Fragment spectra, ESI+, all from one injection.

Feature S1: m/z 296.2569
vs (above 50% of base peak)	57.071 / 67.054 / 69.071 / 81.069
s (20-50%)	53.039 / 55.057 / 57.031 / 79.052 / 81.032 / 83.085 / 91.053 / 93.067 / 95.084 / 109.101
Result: Peaks explained: 81.069 C6H9+, 69.071 C5H9+, 67.054 C5H7+. Composition C18H34NO2+; not identified further. Eluted at 2683 s.

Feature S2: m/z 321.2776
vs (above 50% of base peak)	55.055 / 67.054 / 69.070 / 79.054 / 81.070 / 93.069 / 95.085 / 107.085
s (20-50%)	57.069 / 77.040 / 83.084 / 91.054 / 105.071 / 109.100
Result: Fragments: 93.069 C7H9+, 81.070 C6H9+, 55.055 C4H7+. A weak lead: FA 21:3, C21H36O2, [M+H]+. Eluted at 2674 s.

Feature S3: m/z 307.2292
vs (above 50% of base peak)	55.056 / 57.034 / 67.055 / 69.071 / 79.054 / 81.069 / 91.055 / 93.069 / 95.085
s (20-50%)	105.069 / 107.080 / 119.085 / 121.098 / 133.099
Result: Low-mass fragments fit 95.085 C7H11+, 79.054 C6H7+, 69.071 C5H9+, 67.055 C5H7+, 57.034 C3H5O+. Eluted at 2666 s.

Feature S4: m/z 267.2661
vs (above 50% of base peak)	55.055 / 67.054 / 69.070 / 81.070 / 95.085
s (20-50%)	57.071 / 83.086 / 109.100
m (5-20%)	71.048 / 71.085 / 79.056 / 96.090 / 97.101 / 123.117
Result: A weak lead: FOH 18:2, C18H34O, [M+H]+. Eluted at 2677 s.

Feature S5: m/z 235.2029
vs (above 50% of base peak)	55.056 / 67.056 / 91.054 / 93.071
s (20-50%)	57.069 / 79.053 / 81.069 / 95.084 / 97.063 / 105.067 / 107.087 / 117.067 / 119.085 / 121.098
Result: Peaks explained: 119.085 C9H11+, 95.084 C7H11+, 91.054 C7H7+, 81.069 C6H9+, 79.053 C6H7+, 57.069 C4H9+. Best ion formula, uncertain: C16H27O+. Eluted at 2667 s.

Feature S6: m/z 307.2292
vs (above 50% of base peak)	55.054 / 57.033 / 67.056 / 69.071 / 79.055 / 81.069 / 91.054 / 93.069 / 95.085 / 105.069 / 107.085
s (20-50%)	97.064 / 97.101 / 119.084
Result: Low-mass fragments fit 107.085 C8H11+, 95.085 C7H11+, 91.054 C7H7+, 69.071 C5H9+, 55.054 C4H7+. Candidate ion formulas, none certain: C16H35O3S+ (score 0.30, explains 88%). Eluted at 2660 s.

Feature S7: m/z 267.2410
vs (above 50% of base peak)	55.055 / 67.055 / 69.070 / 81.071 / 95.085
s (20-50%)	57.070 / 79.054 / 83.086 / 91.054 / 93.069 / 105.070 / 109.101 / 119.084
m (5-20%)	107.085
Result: Low-mass fragments fit 109.101 C8H13+, 95.085 C7H11+, 83.086 C6H11+, 67.055 C5H7+, 55.055 C4H7+. Eluted at 2659 s.

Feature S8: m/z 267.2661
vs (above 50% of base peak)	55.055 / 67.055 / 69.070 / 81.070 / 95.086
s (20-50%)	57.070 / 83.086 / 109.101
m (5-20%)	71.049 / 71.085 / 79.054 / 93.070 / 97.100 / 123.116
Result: Fragment formulas: 95.086 C7H11+, 81.070 C6H9+, 69.070 C5H9+, 55.055 C4H7+. A weak lead: FOH 18:2, C18H34O, [M+H]+. Eluted at 2671 s.

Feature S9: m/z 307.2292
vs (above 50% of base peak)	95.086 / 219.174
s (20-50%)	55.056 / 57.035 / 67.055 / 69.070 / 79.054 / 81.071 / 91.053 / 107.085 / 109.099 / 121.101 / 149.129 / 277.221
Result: Losses from the precursor: CH2O to 277.221. Low-mass fragments fit 95.086 C7H11+, 81.071 C6H9+, 79.054 C6H7+, 69.070 C5H9+, 67.055 C5H7+. Eluted at 2665 s.

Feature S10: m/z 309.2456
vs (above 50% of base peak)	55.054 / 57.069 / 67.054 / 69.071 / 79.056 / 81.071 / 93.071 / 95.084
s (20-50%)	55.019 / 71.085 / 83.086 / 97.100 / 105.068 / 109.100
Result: Low-mass fragments fit 81.071 C6H9+, 69.071 C5H9+, 67.054 C5H7+, 57.069 C4H9+, 55.054 C4H7+. Eluted at 2652 s.

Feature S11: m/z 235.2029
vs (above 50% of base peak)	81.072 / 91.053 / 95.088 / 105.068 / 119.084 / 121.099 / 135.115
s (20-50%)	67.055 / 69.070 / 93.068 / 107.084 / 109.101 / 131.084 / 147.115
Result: Peaks explained: 147.115 C11H15+, 135.115 C10H15+, 119.084 C9H11+, 91.053 C7H7+. Best ion formula, uncertain: C16H27O+. Possibly formed in the source. Much of the strong signal is not assigned to this ion. Eluted at 2656 s.

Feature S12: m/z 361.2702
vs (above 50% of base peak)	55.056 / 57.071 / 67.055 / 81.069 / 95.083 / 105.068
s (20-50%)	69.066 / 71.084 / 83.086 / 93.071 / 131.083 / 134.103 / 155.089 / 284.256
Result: Best ion formula, uncertain: C21H38NaO3+. Another ion of the same compound would help confirm this. Eluted at 2680 s.

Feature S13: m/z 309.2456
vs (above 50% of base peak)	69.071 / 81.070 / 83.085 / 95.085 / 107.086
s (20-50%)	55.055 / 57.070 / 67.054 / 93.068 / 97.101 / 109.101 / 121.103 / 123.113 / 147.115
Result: Low-mass fragments fit 107.086 C8H11+, 83.085 C6H11+, 81.070 C6H9+, 69.071 C5H9+, 57.070 C4H9+. Eluted at 2651 s.

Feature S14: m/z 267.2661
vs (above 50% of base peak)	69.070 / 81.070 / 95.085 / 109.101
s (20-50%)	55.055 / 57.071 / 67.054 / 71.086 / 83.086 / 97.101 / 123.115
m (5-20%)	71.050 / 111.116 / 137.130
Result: Fragments: 109.101 C8H13+, 95.085 C7H11+, 81.070 C6H9+. A weak lead: FOH 18:2, C18H34O, [M+H]+. Eluted at 2670 s.

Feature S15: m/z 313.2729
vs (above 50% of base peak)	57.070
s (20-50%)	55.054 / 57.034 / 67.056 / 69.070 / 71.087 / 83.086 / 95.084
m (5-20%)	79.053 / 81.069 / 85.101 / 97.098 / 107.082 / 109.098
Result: Assigned ions: 95.084 C7H11+, 83.086 C6H11+, 69.070 C5H9+, 57.070 C4H9+, 57.034 C3H5O+, 55.054 C4H7+. Likely the lipid MG 16:0 (C19H38O4, [M+H-H2O]+). Eluted at 2686 s.

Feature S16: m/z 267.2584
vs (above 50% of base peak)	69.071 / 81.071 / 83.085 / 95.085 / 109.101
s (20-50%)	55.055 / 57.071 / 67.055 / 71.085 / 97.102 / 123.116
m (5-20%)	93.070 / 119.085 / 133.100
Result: Low-mass fragments fit 67.055 C5H7+, 57.071 C4H9+, 55.055 C4H7+. Eluted at 2664 s.

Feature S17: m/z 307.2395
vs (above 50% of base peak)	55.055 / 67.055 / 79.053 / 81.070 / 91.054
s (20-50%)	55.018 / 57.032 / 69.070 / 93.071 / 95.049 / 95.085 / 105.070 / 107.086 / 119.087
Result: Low-mass fragments fit 91.054 C7H7+, 81.070 C6H9+, 67.055 C5H7+, 57.032 C3H5O+, 55.055 C4H7+. Eluted at 2673 s.

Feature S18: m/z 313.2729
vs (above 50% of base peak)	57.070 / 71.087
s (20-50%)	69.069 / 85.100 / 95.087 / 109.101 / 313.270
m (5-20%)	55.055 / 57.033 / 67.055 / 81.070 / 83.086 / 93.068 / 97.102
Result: Assigned ions: 85.100 C6H13+, 57.070 C4H9+. Likely the lipid MG 16:0 (C19H38O4, [M+H-H2O]+). Eluted at 2689 s.

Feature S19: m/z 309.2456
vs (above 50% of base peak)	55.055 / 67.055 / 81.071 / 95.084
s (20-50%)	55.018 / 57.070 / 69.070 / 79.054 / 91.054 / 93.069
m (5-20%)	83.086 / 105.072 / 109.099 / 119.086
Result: Low-mass fragments fit 81.071 C6H9+, 69.070 C5H9+, 67.055 C5H7+, 55.055 C4H7+, 55.018 C3H3O+. Eluted at 2646 s.

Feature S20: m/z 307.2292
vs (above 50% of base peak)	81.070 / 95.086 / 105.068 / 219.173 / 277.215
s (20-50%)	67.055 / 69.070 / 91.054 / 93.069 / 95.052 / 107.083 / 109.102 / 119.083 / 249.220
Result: Low-mass fragments fit 95.086 C7H11+, 93.069 C7H9+, 81.070 C6H9+, 69.070 C5H9+, 67.055 C5H7+. Eluted at 2660 s.

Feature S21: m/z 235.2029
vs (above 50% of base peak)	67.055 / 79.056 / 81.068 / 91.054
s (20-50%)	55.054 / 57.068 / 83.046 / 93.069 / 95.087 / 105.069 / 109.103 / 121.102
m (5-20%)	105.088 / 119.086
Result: Assigned ions: 105.069 C8H9+, 93.069 C7H9+, 91.054 C7H7+, 81.068 C6H9+, 67.055 C5H7+, 55.054 C4H7+. Best ion formula, uncertain: C16H27O+. Eluted at 2661 s.

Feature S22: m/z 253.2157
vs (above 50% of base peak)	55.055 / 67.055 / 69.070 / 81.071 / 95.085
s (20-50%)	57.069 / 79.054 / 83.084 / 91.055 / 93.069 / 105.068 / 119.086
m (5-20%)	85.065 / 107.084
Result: Fragment formulas: 95.085 C7H11+, 93.069 C7H9+, 81.071 C6H9+, 69.070 C5H9+, 67.055 C5H7+, 55.055 C4H7+. A weak lead: FA 16:1;O, C16H30O3, [M+H-H2O]+. Eluted at 2649 s.

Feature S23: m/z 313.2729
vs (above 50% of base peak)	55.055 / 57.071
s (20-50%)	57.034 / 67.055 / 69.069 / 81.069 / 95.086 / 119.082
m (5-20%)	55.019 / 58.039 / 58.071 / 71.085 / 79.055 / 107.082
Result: Peaks explained: 81.069 C6H9+, 67.055 C5H7+, 57.034 C3H5O+, 55.055 C4H7+. Composition C19H37O3+; not identified further. Eluted at 2686 s.
Structure candidates for C19H36O3 [M+H]+, most likely first: Glycidyl Palmitate, CCCCCCCCCCCCCCCC(=O)OCC1CO1 9%; other 91%

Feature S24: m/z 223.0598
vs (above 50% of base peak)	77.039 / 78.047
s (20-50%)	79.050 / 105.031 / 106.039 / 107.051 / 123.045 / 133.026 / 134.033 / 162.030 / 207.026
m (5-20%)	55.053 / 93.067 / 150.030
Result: Assigned ions: 207.026 C10H7O5+, 123.045 C7H7O2+, 77.039 C6H5+, 55.053 C4H7+. [M+H]+ of C11H10O5; probably Isofraxidin, COc1cc2ccc(=O)oc2c(OC)c1O or a near isomer. Eluted at 2663 s.
Structure candidates for C11H10O5 [M+H]+, most likely first: Isofraxidin, COc1cc2ccc(=O)oc2c(OC)c1O 8%; Fraxidin, COc1cc2ccc(=O)oc2c(O)c1OC 8%; other 84%

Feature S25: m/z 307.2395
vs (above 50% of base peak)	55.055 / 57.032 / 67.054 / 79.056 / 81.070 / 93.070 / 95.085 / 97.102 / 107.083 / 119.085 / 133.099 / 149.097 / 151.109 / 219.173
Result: Low-mass fragments fit 119.085 C9H11+, 97.102 C7H13+, 95.085 C7H11+, 93.070 C7H9+, 55.055 C4H7+. Eluted at 2672 s.

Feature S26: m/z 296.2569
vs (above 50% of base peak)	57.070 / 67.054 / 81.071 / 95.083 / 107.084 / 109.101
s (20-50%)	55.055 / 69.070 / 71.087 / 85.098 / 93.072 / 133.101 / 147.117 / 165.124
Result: Fragments: 109.101 C8H13+, 107.084 C8H11+, 67.054 C5H7+, 57.070 C4H9+. Best ion formula, uncertain: C18H34NO2+. Eluted at 2683 s.

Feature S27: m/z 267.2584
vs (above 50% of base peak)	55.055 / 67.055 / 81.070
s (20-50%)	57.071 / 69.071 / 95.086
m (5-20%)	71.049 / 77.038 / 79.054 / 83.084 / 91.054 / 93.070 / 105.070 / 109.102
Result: Low-mass fragments fit 67.055 C5H7+, 57.071 C4H9+, 55.055 C4H7+. Eluted at 2665 s.

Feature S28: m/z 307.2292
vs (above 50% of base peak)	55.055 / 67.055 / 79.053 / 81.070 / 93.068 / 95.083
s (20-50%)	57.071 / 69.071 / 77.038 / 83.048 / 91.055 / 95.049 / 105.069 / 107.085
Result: Low-mass fragments fit 105.069 C8H9+, 81.070 C6H9+, 69.071 C5H9+, 67.055 C5H7+, 55.055 C4H7+. Candidate ion formulas, none certain: C16H35O3S+ (score 0.27, explains 84%). Eluted at 2660 s.

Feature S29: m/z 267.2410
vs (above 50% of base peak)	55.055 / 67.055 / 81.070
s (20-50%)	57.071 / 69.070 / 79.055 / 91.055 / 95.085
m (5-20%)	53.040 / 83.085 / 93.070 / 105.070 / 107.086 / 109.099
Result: Low-mass fragments fit 95.085 C7H11+, 81.070 C6H9+, 69.070 C5H9+, 67.055 C5H7+, 55.055 C4H7+. Candidate ion formulas, none certain: C16H31N2O+ (score 0.44, explains 86%). Eluted at 2659 s.

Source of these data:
Species: Sarcandra hainanensis
Acquired on: 6520B Q-TOF LC/MS
Material: plant extract
Dataset: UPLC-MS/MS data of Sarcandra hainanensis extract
